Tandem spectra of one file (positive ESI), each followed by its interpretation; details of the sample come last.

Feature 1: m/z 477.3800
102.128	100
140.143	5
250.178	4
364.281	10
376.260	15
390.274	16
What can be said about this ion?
Small ions: 140.143 C9H18N+, 102.128 C6H16N+. Retention time: 9.7 min.

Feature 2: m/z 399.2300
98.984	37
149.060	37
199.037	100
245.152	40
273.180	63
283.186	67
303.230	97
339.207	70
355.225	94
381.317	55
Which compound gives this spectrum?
Unassigned. Retention time: 9.8 min.

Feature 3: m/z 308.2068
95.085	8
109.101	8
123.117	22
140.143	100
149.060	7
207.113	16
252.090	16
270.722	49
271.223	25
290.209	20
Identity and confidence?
Small ions: 140.143 C9H18N+, 95.085 C7H11+. Retention time: 9.9 min.

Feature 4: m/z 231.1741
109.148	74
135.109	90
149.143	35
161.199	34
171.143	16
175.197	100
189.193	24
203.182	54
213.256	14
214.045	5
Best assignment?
The ion is C16H23O+. This scan alone may not settle the call. Much of the strong signal is not assigned to this ion. Retention time: 9.9 min.

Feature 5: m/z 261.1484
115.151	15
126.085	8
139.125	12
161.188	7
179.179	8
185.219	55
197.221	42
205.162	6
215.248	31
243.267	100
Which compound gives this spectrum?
The ion is C16H21O3+. This scan alone may not settle the call. Much of the strong signal is not assigned to this ion. Retention time: 9.9 min.

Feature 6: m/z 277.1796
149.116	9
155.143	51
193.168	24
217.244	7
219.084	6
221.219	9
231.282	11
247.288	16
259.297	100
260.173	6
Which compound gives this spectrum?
Ion formula probably C17H25O3+. This scan alone may not settle the call. Much of the strong signal is not assigned to this ion. Retention time: 10.1 min.

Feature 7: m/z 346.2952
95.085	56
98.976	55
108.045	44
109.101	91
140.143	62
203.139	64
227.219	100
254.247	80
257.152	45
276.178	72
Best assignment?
Ion formula probably C19H40NO4+. The call may need more than this one scan. Retention time: 10.1 min.

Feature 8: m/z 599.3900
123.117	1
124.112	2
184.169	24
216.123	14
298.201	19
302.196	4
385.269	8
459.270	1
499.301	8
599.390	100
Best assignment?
Small ions: 124.112 C8H14N+, 123.117 C9H15+. Formula candidates: C31H55N2O9+ 0.12. Retention time: 10.2 min.

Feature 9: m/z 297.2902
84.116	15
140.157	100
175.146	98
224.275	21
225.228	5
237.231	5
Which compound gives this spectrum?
The ion is C18H37N2O+. This scan alone may not settle the call. Much of the strong signal is not assigned to this ion. Retention time: 10.2 min.

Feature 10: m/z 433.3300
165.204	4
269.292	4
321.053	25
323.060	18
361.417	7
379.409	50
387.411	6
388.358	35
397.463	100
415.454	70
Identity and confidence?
The ion is C27H45O4+. This scan alone may not settle the call. Much of the strong signal is not assigned to this ion. Retention time: 10.2 min.

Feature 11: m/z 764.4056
101.060	61	C5H9O2+
111.044	11	C6H7O2+
115.075	100	C6H11O2+
183.101	13	C10H15O3+
187.096	22	C9H15O4+
241.143	24	C13H21O4+
287.149	25	C14H23O6+
301.164	69	C15H25O6+
315.180	14	C16H27O6+
487.253	10	C24H39O10+
Best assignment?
Ion formula probably C36H62NO16+. Confidence 0.69. Retention time: 10.2 min.

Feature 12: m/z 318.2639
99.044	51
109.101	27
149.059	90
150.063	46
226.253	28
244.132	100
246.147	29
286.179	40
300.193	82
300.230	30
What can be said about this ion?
Ion formula probably C17H36NO4+. This scan alone may not settle the call. Retention time: 10.3 min.

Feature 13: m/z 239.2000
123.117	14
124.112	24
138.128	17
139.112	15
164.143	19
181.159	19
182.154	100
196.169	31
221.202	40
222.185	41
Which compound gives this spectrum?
C15H27O2+; most likely C15H26O2 as [M+H]+. No structure assigned. Retention time: 10.3 min.

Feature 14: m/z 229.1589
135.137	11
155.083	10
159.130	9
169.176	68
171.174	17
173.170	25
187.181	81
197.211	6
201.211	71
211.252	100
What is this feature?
The ion is C16H21O+. This scan alone may not settle the call. Much of the strong signal is not assigned to this ion. Retention time: 10.4 min.

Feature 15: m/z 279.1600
95.086	67	C7H11+
109.101	88	C8H13+
121.101	66	C9H13+
123.080	41	C8H11O+
123.117	53	C9H15+
137.096	54	C9H13O+
149.023	100	C8H5O3+
149.060	58	C9H9O2+
261.185	89
261.221	73
What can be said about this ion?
Ion formula probably C16H23O4+. This scan alone may not settle the call. Confidence 0.62. Retention time: 10.4 min.

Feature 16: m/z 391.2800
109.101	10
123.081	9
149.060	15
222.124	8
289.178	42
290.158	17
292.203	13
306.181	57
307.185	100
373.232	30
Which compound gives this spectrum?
Small ions: 109.101 C8H13+. Retention time: 10.4 min.

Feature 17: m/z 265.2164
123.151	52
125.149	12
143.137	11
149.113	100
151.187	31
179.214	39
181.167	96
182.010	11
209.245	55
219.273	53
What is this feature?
Ion formula probably C17H29O2+. This scan alone may not settle the call. Much of the strong signal is not assigned to this ion. Retention time: 10.4 min.

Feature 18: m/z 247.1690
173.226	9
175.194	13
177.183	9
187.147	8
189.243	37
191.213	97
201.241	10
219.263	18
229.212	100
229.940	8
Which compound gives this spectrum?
The ion is C16H23O2+. This scan alone may not settle the call. Much of the strong signal is not assigned to this ion. Retention time: 10.5 min.

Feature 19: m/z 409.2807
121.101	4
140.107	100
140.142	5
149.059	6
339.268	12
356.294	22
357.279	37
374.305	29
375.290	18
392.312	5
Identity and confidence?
Ion formula probably C21H37N4O4+. This ion alone may not settle the call. Retention time: 10.5 min.

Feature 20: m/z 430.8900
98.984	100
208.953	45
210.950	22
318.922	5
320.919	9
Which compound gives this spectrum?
Reads as inorganic or metal-containing ion. Confidence 0.80. Retention time: 10.8 min.

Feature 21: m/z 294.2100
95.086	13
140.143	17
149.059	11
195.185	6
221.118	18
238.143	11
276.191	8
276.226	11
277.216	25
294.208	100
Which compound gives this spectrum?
Unassigned. Retention time: 10.8 min.

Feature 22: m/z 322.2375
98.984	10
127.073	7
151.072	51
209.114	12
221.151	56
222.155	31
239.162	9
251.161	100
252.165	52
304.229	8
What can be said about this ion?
Ion formula probably C19H32NO3+. This scan alone may not settle the call. Retention time: 10.8 min.

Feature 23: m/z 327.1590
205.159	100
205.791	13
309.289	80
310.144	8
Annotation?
The ion is C20H23O4+. This scan alone may not settle the call. Retention time: 10.9 min.

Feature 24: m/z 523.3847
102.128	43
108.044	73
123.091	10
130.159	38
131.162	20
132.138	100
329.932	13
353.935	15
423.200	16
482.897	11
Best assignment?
Small ions: 132.138 C7H18NO+, 130.159 C8H20N+, 123.091 C7H11N2+, 102.128 C6H16N+. Formula candidates: C26H56N2O6P+ 0.10. Retention time: 11.0 min.

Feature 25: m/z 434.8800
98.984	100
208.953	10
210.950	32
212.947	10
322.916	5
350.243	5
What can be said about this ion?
Reads as inorganic or metal-containing ion. Confidence 0.80. Retention time: 11.0 min.

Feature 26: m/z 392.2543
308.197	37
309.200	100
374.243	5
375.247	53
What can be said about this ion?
Ion formula probably C21H34N3O4+. This scan alone may not settle the call. Much of the strong signal is not assigned to this ion. Retention time: 11.0 min.

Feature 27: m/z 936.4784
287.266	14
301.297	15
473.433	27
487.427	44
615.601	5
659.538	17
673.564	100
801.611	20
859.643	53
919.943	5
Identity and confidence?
Ion formula probably C44H74NO20+. This scan alone may not settle the call. Much of the strong signal is not assigned to this ion. Retention time: 11.1 min.

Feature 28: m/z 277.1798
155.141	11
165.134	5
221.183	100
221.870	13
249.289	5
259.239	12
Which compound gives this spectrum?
The ion is C17H25O3+. This scan alone may not settle the call. Much of the strong signal is not assigned to this ion. Retention time: 11.1 min.

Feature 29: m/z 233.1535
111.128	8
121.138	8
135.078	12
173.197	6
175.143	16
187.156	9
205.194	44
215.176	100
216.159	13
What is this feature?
The ion is C15H21O2+. This scan alone may not settle the call. Much of the strong signal is not assigned to this ion. Retention time: 11.2 min.

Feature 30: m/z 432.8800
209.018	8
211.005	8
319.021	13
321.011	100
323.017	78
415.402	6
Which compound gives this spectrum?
Reads as inorganic or metal-containing ion. This scan alone may not settle the call. Confidence 0.78. Retention time: 11.2 min.

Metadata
Source: Homo sapiens
Mass spectrometer: LTQ Orbitrap Velos
Preparation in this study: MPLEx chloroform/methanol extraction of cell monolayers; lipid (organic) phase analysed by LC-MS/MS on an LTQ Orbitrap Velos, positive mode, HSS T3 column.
Time: 0 h
Material: primary human airway epithelial cells
Method: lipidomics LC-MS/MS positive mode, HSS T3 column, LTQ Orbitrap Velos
Treatment: mock infection
Data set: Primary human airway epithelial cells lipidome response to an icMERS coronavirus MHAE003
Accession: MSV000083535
